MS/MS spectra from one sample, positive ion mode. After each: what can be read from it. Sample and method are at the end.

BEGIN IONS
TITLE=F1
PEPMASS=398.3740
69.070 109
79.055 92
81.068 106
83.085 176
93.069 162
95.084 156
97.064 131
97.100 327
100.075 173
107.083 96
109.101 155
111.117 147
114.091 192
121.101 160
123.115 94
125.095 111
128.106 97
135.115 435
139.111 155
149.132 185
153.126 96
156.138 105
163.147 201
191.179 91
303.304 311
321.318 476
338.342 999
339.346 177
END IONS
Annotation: Low-mass fragments fit 121.101 C9H13+, 111.117 C8H15+, 109.101 C8H13+, 97.100 C7H13+, 83.085 C6H11+, 79.055 C6H7+, 69.070 C5H9+. Retention time: 9.2 min.

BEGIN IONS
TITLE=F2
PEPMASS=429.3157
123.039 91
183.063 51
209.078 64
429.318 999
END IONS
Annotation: Ion formula probably C22H46NaO6+. Retention time: 10.2 min.

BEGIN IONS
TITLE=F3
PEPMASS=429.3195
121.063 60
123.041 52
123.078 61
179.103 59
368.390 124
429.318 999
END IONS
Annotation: Ion formula probably C24H45O6+. This scan alone may not settle the call. Retention time: 10.4 min.

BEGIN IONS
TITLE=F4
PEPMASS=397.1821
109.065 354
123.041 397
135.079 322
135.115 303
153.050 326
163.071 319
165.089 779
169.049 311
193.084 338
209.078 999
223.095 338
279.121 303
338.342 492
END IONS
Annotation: Ion C18H30NaO8+, likely [M+Na]+ of C18H30O8; structure open. This scan alone may not settle the call. Retention time: 10.6 min.
Peak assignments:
  209.078 C9H14NaO4+ loss of C9H16O4
  193.084 C9H14NaO3+
  169.049 C8H9O4+
  165.089 C8H14NaO2+
  109.065 C7H9O+

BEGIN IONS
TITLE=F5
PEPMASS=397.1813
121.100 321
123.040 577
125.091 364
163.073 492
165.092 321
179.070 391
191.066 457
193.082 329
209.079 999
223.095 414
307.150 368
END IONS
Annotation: Ion formula probably C18H30NaO8+. This scan alone may not settle the call. Retention time: 10.8 min.
Peak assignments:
  307.150 C15H24NaO5+ loss of C3H6O3
  193.082 C9H14NaO3+
  191.066 C9H12NaO3+
  179.070 C10H11O3+
  163.073 C8H12NaO2+

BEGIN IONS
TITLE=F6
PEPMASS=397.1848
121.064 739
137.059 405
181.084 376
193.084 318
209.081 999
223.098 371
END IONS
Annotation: Ion formula probably C20H29O8+. This scan alone may not settle the call. Retention time: 11.0 min.
Peak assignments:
  223.098 C12H15O4+ loss of C8H14O4
  209.081 C11H13O4+ loss of C9H16O4
  193.084 C11H13O3+
  181.084 C10H13O3+
  137.059 C8H9O2+
  121.064 C8H9O+

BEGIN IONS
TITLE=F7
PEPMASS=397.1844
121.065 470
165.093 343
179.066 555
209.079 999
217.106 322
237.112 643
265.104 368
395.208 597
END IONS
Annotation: Ion formula probably C18H30NaO8+. This scan alone may not settle the call. Retention time: 11.2 min.
Peak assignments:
  265.104 C12H18NaO5+ loss of C6H12O3
  217.106 C10H17O5+ loss of C8H13NaO3
  179.066 C8H12NaO3+
  121.065 C8H9O+
Structure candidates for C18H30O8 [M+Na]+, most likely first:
  tetraethyl hexane-1,1,6,6-tetracarboxylate, CCOC(=O)C(CCCCC(C(=O)OCC)C(=O)OCC)C(=O)OCC, p=27%
  something else, p=73%

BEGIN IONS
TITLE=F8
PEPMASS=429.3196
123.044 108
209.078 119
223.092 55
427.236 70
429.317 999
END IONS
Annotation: Ion formula probably C24H45O6+. This scan alone may not settle the call. Retention time: 11.3 min.

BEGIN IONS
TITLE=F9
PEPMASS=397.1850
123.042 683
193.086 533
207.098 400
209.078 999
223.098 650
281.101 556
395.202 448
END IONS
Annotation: Ion C18H30NaO8+, likely [M+Na]+ of C18H30O8; structure open. This scan alone may not settle the call. Retention time: 11.7 min.
Peak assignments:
  281.101 C12H18NaO6+ loss of C6H12O2
  223.098 C12H15O4+ loss of C6H15NaO4
  209.078 C9H14NaO4+ loss of C9H16O4
  207.098 C10H16NaO3+ loss of C8H14O5
  193.086 C11H13O3+

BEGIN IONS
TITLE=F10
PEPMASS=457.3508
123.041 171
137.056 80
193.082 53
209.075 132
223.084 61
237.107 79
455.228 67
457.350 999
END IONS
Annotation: Ion formula probably C26H49O6+. This scan alone may not settle the call. Retention time: 11.7 min.

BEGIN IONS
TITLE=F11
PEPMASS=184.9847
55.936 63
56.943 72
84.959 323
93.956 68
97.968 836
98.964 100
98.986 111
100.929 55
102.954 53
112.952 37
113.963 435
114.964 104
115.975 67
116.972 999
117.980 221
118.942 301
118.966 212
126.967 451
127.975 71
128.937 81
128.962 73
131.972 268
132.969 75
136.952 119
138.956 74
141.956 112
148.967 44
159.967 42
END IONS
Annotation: Likely inorganic or metal-containing ion. Retention time: 12.2 min.

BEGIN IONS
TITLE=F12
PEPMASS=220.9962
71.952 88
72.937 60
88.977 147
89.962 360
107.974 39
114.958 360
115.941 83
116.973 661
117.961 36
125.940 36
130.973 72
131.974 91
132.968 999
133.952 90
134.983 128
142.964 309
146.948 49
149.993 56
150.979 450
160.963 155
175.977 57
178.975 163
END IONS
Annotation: Likely inorganic or metal-containing ion. Retention time: 12.4 min.

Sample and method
Instrument: maXis
Sample: run type: blank
Study: Urine Storage Study 5.16.22
Tags: Human, Urine, Metabolomics, Storage Study
